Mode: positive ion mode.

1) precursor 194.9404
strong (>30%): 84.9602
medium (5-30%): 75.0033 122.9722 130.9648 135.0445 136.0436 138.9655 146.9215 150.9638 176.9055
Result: Likely inorganic or metal-containing ion. Elutes at 0.2 min.

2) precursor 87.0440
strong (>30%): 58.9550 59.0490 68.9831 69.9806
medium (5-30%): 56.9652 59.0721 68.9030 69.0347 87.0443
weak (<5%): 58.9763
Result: Ion formula probably C4H7O2+. Some main peaks are unassigned, so the spectrum may be mixed. Elutes at 2.9 min.

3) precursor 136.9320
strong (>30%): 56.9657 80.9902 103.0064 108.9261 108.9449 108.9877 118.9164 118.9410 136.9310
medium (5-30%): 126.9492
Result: Likely inorganic or metal-containing ion. Elutes at 1.0 min.

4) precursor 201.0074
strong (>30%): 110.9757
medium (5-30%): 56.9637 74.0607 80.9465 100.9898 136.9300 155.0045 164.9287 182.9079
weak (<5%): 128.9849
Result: Likely inorganic or metal-containing ion. Elutes at 2.0 min.

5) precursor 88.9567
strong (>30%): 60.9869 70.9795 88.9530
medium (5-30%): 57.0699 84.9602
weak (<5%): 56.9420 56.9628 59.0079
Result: Likely inorganic or metal-containing ion. Elutes at 0.5 min.

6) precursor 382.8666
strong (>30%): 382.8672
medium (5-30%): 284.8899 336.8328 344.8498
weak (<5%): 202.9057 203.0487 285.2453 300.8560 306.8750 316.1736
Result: Likely inorganic or metal-containing ion. Elutes at 1.4 min.

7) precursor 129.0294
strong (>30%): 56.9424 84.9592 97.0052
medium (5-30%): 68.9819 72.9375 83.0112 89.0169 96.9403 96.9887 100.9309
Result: Likely inorganic or metal-containing ion. A better scan would help confirm this. Elutes at 0.9 min.

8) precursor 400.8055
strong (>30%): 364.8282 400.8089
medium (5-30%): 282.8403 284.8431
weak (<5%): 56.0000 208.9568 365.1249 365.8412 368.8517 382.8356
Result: Likely inorganic or metal-containing ion. Elutes at 1.5 min.

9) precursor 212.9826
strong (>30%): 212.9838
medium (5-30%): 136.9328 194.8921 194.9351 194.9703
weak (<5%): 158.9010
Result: Likely inorganic or metal-containing ion. Elutes at 1.8 min.

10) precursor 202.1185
strong (>30%): 70.0648 [C4H8N+ loss of C4H8N2O3] 71.0607 [C3H7N2+ loss of C5H9NO3] 202.1201 [C8H16N3O3+ (precursor)]
medium (5-30%): 82.9448 130.0856 [C6H12NO2+ loss of C2H4N2O] 137.8910 140.1172 157.0581 164.9279 174.1234 [C7H16N3O2+ loss of CO]
Result: Tentatively 2-Oxo-5-(3,3-dimethylguanidine-1-yl)pentanoic acid, CN(C)C(N)=NCCCC(=O)C(=O)O (C8H15N3O3, [M+H]+). A better scan would help confirm this. Elutes at 2.7 min.
Candidates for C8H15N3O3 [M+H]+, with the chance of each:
- 2-Oxo-5-(3,3-dimethylguanidine-1-yl)pentanoic acid, CN(C)C(N)=NCCCC(=O)C(=O)O, p=0.56
- 5-(3,3'-dimethylguanidino)-2-oxopentanoate, CN=C(NC)NCCCC(=O)C(=O)O, p=0.30
- something else, p=0.14

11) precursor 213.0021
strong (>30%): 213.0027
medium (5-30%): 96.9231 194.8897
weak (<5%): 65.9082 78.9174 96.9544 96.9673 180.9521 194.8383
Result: Likely inorganic or metal-containing ion. Elutes at 1.6 min.

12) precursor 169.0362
strong (>30%): 141.0410 [C4H5N4O2+ loss of CO] 152.0095 169.0348 [C5H5N4O3+ (precursor)]
medium (5-30%): 83.0229 98.0362 99.0180 106.9819 124.0143 [C4H2N3O2+ loss of CH3NO] 126.0313 136.9296
Result: [M+H]+ of C5H4N4O3, probably Uric acid, O=c1[nH]c(=O)c2[nH]c(O)nc2[nH]1. A better scan would help confirm this. Elutes at 2.3 min.
Candidates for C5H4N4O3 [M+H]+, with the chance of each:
- Uric acid, O=c1[nH]c(=O)c2[nH]c(O)nc2[nH]1, p=0.80
- 2,4-dihydro-1H-pyrazolo[4,3-d]pyrimidine-3,5,7-trione, O=c1[nH]c(=O)c2[nH][nH]c(=O)c2[nH]1, p=0.03
- something else, p=0.17

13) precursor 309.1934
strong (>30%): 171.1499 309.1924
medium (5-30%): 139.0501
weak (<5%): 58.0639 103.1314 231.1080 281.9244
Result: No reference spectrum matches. Candidate ion formulas, none certain: C15H25N4O3+ (score 0.49, explains 74%). Elutes at 2.6 min.

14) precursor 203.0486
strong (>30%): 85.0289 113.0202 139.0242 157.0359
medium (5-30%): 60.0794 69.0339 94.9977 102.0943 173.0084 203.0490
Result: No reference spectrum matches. No formula scored well. Elutes at 1.9 min.

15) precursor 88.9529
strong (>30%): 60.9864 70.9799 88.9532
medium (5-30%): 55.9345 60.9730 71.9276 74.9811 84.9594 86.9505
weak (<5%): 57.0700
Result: Likely inorganic or metal-containing ion. Elutes at 0.1 min.

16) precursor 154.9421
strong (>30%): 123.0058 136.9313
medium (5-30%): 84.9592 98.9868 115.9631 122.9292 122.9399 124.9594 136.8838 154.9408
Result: Likely inorganic or metal-containing ion. A better scan would help confirm this. Elutes at 2.7 min.

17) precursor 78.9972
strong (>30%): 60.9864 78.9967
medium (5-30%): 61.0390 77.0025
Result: Likely inorganic or metal-containing ion. A better scan would help confirm this. Elutes at 0.9 min.

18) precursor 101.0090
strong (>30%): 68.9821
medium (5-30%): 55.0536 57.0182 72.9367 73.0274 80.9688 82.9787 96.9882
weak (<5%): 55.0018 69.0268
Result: Likely inorganic or metal-containing ion. Elutes at 1.8 min.

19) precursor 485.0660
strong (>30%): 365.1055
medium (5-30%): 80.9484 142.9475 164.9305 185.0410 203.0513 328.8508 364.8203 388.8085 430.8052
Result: Likely inorganic or metal-containing ion. Elutes at 1.5 min.

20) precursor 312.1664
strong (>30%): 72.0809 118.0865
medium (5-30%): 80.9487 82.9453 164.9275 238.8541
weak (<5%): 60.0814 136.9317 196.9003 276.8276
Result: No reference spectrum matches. Candidate ion formulas, none certain: C12H26NO8+ (score 0.50, explains 46%). Elutes at 1.7 min.

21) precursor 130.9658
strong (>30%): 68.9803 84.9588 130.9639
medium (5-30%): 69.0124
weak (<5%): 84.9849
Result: Likely inorganic or metal-containing ion. Elutes at 1.1 min.

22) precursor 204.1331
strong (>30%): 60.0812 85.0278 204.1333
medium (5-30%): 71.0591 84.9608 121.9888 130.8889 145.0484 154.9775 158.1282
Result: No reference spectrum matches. No formula scored well. Neutral losses: CH2O2 to 158.1282. Elutes at 2.6 min.

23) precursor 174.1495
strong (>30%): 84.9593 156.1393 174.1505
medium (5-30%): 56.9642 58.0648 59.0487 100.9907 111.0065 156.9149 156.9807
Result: Ion formula C9H20NO2+; adduct and structure open. Elutes at 2.7 min.

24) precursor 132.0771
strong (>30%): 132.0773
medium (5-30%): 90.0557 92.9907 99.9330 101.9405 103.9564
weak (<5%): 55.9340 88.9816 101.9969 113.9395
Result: Ion formula C4H10N3O2+; adduct and structure open. A better scan would help confirm this. Elutes at 2.3 min.

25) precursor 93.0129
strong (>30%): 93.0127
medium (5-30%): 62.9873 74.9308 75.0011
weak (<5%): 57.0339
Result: Likely inorganic or metal-containing ion. A better scan would help confirm this. Elutes at 2.1 min.

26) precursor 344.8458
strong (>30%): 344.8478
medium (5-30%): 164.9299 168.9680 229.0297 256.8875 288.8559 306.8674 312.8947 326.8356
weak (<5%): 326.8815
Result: Likely inorganic or metal-containing ion. Elutes at 1.5 min.

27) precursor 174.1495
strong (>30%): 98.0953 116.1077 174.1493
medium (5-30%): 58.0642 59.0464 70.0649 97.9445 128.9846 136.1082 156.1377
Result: Ion formula C9H20NO2+; adduct and structure open. A better scan would help confirm this. Elutes at 1.8 min.

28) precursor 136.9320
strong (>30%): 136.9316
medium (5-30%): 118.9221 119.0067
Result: Likely inorganic or metal-containing ion. A better scan would help confirm this. Elutes at 2.1 min.

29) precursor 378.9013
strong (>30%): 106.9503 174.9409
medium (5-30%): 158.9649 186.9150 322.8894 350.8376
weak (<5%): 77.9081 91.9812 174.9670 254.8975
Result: Likely inorganic or metal-containing ion. Elutes at 1.1 min.

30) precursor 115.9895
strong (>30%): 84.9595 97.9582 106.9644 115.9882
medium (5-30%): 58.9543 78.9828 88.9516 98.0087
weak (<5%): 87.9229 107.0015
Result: Likely inorganic or metal-containing ion. Elutes at 0.4 min.

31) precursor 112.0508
strong (>30%): 95.0246 [C4H3N2O+ loss of NH3] 112.0504 [C4H6N3O+ (precursor)]
medium (5-30%): 94.0402 [C4H4N3+ loss of H2O]
weak (<5%): 61.9493 63.9916 69.0453 [C3H5N2+ loss of HNCO] 94.0681
Result: [M+H]+ of C4H5N3O, probably Cytosine, N=c1ccnc(O)[nH]1. Class: Diazines. Elutes at 2.2 min.
Candidates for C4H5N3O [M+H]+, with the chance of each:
- Cytosine, N=c1ccnc(O)[nH]1, p=0.88
- something else, p=0.12

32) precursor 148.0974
strong (>30%): 74.0247 [C2H4NO2+ loss of C4H10O]
medium (5-30%): 60.0425 69.9847 72.9843 84.0414 84.9589 93.0129 102.0255 130.0895
weak (<5%): 102.9960
Result: Ion formula C6H14NO3+; adduct and structure open. A better scan would help confirm this. Elutes at 1.8 min.

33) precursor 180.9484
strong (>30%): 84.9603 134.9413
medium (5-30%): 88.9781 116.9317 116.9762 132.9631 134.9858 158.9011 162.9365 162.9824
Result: Likely inorganic or metal-containing ion. Elutes at 2.6 min.

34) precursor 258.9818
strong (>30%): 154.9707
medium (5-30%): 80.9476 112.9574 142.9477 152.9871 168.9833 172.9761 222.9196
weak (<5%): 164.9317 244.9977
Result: Likely inorganic or metal-containing ion. Elutes at 2.3 min.

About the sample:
Instrument: 6545 Q-TOF LC/MS
Run type: pooled QC
Project: Metadata upload MSV000089900 -GNPS - Untargeted metabolomics of mice BALF (treatment of ARDS with engineered EVs) (POSITIVE mode)
MassIVE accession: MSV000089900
